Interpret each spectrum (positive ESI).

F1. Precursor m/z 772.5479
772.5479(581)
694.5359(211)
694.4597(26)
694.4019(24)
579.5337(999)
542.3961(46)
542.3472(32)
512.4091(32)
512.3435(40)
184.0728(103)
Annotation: Likely the lipid PC 34:3;O (C42H78NO9P, [M+H]+). This scan alone may not settle the call. tR 4.4 min.

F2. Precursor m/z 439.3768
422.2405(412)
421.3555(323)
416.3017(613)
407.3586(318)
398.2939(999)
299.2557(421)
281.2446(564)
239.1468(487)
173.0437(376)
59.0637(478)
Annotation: No annotation. tR 4.2 min.

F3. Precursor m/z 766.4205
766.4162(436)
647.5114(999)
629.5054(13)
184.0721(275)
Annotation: Tentative composition C44H61KN3O6+. This ion alone may not settle the call. Much of the strong signal is not assigned to this ion. tR 4.3 min.

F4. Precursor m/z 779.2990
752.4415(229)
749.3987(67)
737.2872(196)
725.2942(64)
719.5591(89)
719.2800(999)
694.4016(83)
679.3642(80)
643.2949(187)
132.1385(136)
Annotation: Losses from the precursor: C2H2O to 737.2872. Low-mass fragments fit 132.1385 C7H18NO+. tR 4.7 min.

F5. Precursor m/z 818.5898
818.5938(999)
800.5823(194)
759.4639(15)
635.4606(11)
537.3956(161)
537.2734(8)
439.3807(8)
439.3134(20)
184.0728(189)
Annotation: Tentatively the lipid PC 36:2;O2 (C44H84NO10P, [M+H]+). tR 4.2 min.

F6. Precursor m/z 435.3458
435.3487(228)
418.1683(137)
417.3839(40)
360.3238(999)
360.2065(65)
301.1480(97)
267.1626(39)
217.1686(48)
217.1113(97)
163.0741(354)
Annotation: Formula candidates: C27H47O4+ 0.72. Top candidate: [M+H]+ of C27H46O4. tR 4.5 min.

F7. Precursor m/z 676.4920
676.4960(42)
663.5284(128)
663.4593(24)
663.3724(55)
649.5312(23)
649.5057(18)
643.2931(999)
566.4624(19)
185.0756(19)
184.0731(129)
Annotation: Tentative composition C36H71NO8P+. Much of the strong signal is not assigned to this ion. tR 4.6 min.

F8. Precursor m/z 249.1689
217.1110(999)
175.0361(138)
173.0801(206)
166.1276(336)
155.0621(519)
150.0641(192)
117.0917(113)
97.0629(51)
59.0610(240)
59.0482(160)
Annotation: Low-mass fragments fit 117.0917 C6H13O2+, 59.0610 C2H7N2+, 59.0482 C3H7O+. tR 4.5 min.

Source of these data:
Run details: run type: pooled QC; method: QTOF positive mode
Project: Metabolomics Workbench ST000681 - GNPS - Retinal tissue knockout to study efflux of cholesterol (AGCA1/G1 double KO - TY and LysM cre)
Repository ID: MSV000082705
